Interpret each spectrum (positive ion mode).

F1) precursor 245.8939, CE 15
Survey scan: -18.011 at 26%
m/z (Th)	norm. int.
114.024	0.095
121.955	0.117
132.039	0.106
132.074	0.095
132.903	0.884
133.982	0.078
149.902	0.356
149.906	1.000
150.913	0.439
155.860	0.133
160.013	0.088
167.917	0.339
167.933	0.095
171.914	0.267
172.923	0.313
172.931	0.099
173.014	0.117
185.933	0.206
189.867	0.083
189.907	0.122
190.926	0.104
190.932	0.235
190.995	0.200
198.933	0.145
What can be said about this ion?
Likely inorganic or metal-containing ion. This scan alone may not settle the call. Retention time: 8 s.

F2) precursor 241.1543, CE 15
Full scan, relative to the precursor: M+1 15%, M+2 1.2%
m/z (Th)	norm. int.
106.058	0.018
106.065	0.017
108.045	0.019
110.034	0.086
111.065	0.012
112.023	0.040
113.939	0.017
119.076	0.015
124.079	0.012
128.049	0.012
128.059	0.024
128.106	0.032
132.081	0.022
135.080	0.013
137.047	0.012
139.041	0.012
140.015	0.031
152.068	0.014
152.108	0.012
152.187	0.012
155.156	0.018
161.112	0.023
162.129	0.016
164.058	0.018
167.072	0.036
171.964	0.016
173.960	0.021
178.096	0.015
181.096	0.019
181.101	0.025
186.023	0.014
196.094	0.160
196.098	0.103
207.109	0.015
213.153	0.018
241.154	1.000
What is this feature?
Best ion formula, uncertain: C12H21N2O3+. This scan alone may not settle the call. Retention time: 57 s.

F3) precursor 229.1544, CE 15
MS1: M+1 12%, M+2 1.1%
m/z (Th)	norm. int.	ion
109.015	0.011
111.053	0.015
114.054	0.025
114.067	0.013
114.092	0.036
115.998	0.013
121.073	0.013
124.006	0.013
124.075	0.055	C7H10NO+ loss of C4H11NO2
126.091	0.031
130.053	0.015
137.051	0.010
138.997	0.012
142.086	0.922	C7H12NO2+ loss of C4H9NO
143.090	0.075
144.089	0.014
146.000	0.016
149.071	0.025
150.056	0.033
150.112	0.013
150.180	0.019
151.061	0.016
157.878	0.010
158.097	0.019
159.136	0.014
184.096	0.043	C9H14NO3+ loss of C2H7N
184.108	0.040
185.070	0.013
185.111	0.022
185.147	0.013
186.112	0.020
187.019	0.011
190.892	0.016
200.770	0.019
213.814	0.019
229.155	1.000	C11H21N2O3+ (precursor)
Best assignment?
Tentatively Tmap, CC(C(=O)N1CCCC1C(=O)[O-])[N+](C)(C)C (C11H20N2O3, [M+H]+). Retention time: 67 s.
Structure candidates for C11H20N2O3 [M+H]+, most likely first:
Tmap, CC(C(=O)N1CCCC1C(=O)[O-])[N+](C)(C)C (69%)
none of these (31%)

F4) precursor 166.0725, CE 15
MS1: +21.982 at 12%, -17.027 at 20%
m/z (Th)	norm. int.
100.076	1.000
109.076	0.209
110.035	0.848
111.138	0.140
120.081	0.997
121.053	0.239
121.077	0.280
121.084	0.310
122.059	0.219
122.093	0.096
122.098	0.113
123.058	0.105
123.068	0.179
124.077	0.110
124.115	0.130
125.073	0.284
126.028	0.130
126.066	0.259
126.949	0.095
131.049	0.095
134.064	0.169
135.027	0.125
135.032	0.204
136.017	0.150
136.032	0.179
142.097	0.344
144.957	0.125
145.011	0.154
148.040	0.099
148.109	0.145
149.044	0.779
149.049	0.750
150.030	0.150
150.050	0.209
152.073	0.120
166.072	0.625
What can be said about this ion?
Low-mass fragments fit 120.081 C8H10N+, 109.076 C6H9N2+. Retention time: 76 s.

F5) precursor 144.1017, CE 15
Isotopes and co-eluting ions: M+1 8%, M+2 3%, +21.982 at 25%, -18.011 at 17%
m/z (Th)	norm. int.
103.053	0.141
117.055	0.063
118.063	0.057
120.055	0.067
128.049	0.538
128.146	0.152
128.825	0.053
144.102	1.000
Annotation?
Best ion formula, uncertain: C7H14NO2+. Retention time: 79 s.

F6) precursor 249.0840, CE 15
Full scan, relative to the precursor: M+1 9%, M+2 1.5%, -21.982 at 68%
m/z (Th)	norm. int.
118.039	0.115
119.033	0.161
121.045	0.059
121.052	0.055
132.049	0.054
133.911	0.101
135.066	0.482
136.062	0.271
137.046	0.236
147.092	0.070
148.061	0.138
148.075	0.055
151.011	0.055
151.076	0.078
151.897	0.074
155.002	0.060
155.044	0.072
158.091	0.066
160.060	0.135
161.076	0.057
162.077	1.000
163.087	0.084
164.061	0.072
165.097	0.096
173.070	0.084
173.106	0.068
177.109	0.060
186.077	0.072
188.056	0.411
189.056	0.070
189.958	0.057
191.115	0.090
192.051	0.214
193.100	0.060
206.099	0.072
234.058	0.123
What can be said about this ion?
Candidate ion formulas, none certain: C10H14N2NaO4+ (78% of fragment height). Retention time: 85 s.

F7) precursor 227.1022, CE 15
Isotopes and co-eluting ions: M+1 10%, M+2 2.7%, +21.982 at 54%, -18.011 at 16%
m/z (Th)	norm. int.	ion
101.040	0.446
107.049	0.357	C7H7O+ loss of C3H8N2O3
107.061	0.261	C6H7N2+ loss of C4H8O4
108.079	0.587
113.108	0.228	C6H13N2+ loss of C4H2O4
116.071	1.000	C5H10NO2+ loss of C5H5NO2
120.083	0.264
121.076	0.523	C7H9N2+ loss of C3H6O4
122.082	0.295	C4H12NO3+ loss of C6H3NO
123.091	0.528	C7H11N2+ loss of C3H4O4
131.059	0.327	C8H7N2+ loss of C2H8O4
135.091	0.625	C8H11N2+ loss of C2H4O4
136.078	0.252
137.108	0.446	C8H13N2+ loss of C2H2O4
138.039	0.244
138.079	0.352
139.996	0.275
140.071	0.626	C7H10NO2+ loss of C3H5NO2
141.075	0.244
143.076	0.399
144.070	0.275
147.091	0.777	C9H11N2+ loss of CH4O4
151.087	0.710	C8H11N2O+ loss of C2H4O3
152.116	0.492
156.059	0.264
163.085	0.424
163.091	0.346
170.059	0.311
170.082	0.259	C8H12NO3+ loss of C2H3NO
180.109	0.270
182.067	0.228
182.100	0.368
184.088	0.259
184.991	0.233
199.089	0.249
208.094	0.275
What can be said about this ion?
Best ion formula, uncertain: C10H15N2O4+. Retention time: 113 s.

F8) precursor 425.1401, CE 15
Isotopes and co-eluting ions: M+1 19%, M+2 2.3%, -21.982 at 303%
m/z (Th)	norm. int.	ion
105.069	0.289	C8H9+
107.085	0.060	C8H11+
109.981	0.103
119.084	0.131
121.066	0.076	C8H9O+
131.084	0.092
133.099	0.102
133.104	0.098
135.078	0.092	C7H12NaO+
135.083	0.090
145.100	0.071
147.116	0.105	C11H15+
151.076	0.063	C9H11O2+
159.115	0.077
161.095	0.088
161.132	0.102	C12H17+
175.147	0.076
177.126	0.063
187.009	0.088	C3H7O9+
205.016	0.119
208.042	0.114
217.049	0.077
217.159	0.460	C15H21O+
235.169	0.156
249.109	0.582	C12H18NaO4+ loss of C6H8O6
249.144	0.083
250.055	0.065
250.077	0.069
250.115	0.086
251.124	1.000	C12H20NaO4+ loss of C6H6O6
251.164	0.315
252.128	0.114
253.136	0.072
269.050	0.087
421.222	0.063
425.138	0.135	C18H26NaO10+ (precursor)
What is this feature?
Best ion formula, uncertain: C18H26NaO10+. This scan alone may not settle the call. Retention time: 182 s.

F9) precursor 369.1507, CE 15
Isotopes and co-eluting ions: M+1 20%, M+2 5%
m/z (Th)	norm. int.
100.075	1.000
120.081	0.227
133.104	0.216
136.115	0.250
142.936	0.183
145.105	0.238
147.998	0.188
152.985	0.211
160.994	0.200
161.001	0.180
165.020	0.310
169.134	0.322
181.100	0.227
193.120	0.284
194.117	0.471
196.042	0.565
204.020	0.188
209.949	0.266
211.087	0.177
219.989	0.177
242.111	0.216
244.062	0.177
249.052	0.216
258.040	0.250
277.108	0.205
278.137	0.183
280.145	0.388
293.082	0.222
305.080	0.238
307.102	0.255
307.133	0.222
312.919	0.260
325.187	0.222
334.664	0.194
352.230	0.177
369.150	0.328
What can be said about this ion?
Mass differences fit C6H8O6 to 193.120. Low-mass fragments fit 120.081 C8H10N+. Retention time: 200 s.

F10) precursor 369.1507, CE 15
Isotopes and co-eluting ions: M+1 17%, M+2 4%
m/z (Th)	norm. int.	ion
105.072	0.066
107.085	0.056	C8H11+
109.028	0.046	C6H5O2+
109.066	0.041	C7H9O+
117.072	0.057
127.050	0.048
128.062	0.052
133.066	0.075	C9H9O+
150.067	0.047
175.009	0.045
175.040	0.040	C10H7O3+ loss of C6H19NaO5
181.010	0.049	C6H6NaO5+ loss of C10H20O3
191.107	0.061	C12H15O2+ loss of C4H11NaO6
193.120	0.744	C10H18NaO2+ loss of C6H8O6
194.121	0.085
198.065	0.042
199.022	0.107	C6H8NaO6+ loss of C10H18O2
201.054	0.088
217.030	0.226
229.084	0.062
230.006	0.052
235.130	0.044	C12H20NaO3+ loss of C4H6O5
238.227	0.063
239.736	0.046
247.096	0.080
253.167	0.041
254.291	0.048
255.100	0.045
271.095	0.040
277.879	0.043
285.111	0.062
288.018	0.054
291.136	0.064
307.823	0.046
317.039	0.073
369.151	1.000	C16H26NaO8+ (precursor)
What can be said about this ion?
Best ion formula, uncertain: C16H26NaO8+. Retention time: 237 s.

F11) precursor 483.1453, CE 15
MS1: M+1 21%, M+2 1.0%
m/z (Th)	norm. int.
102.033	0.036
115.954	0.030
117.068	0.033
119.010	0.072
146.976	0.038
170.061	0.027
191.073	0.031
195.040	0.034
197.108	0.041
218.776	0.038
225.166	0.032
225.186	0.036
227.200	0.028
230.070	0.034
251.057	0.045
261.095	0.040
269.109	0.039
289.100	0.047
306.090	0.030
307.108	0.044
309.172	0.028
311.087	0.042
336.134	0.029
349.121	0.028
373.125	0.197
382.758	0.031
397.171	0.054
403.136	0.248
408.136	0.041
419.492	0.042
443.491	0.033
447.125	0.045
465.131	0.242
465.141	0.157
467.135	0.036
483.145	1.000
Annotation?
Best ion formula, uncertain: C20H28NaO12+. This scan alone may not settle the call. Retention time: 237 s.

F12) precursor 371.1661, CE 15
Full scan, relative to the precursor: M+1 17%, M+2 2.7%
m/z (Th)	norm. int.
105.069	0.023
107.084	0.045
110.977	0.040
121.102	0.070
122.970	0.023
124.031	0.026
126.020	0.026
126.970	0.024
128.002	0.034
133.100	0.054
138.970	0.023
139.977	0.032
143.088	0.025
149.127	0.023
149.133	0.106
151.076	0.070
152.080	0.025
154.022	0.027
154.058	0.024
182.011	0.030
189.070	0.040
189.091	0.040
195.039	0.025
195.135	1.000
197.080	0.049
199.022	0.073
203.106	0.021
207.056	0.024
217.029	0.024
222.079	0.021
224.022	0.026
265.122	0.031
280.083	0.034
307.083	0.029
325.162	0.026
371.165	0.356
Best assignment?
Mass differences fit C6H8O6 to 195.135. Low-mass fragments fit 149.133 C11H17+, 121.102 C9H13+. Retention time: 262 s.

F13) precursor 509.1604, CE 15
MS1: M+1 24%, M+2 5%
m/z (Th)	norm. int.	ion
104.994	0.013
112.990	0.012
146.874	0.023
159.113	0.015
160.120	0.012
161.816	0.013
182.041	0.018
191.037	0.015
208.904	0.013
215.109	0.014
233.086	0.016
245.942	0.018
251.025	0.014
254.012	0.014
273.048	0.025
285.105	0.015
318.068	0.012
333.059	0.013
333.131	1.000	C16H22NaO6+ loss of C6H8O6
333.167	0.027
334.055	0.014
334.075	0.019
334.135	0.091
335.273	0.013
337.138	0.020
337.144	0.032
340.116	0.012
349.087	0.012
369.101	0.013
394.052	0.012
412.110	0.022
413.952	0.021
429.120	0.016
464.077	0.017
472.224	0.013
509.160	0.019	C22H30NaO12+ (precursor)
Annotation?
Best ion formula, uncertain: C22H30NaO12+. This scan alone may not settle the call. Retention time: 266 s.

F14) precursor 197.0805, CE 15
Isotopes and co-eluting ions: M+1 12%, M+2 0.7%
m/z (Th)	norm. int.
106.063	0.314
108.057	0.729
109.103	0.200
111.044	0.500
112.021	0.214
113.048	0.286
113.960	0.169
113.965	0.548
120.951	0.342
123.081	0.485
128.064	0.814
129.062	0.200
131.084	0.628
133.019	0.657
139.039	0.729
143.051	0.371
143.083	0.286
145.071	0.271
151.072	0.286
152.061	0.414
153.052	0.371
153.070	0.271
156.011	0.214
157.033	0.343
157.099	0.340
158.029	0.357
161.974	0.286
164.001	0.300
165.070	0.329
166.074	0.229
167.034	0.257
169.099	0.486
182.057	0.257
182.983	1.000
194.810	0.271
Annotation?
Best ion formula, uncertain: C10H13O4+. Much of the strong signal is not assigned to this ion. Retention time: 268 s.

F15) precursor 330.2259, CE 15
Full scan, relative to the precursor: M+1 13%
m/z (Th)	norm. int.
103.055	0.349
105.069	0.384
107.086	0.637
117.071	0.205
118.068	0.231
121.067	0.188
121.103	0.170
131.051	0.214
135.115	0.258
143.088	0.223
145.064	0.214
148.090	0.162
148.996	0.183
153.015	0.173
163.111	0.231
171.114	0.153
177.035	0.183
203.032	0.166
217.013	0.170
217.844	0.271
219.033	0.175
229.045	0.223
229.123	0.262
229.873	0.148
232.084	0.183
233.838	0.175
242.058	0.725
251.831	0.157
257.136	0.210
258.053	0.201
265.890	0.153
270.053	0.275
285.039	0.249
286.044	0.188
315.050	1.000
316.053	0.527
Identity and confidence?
Best ion formula, uncertain: C17H32NO5+. This scan alone may not settle the call. Much of the strong signal is not assigned to this ion. Retention time: 272 s.

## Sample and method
Mass spectrometer: Waters SYNAPT G2-S
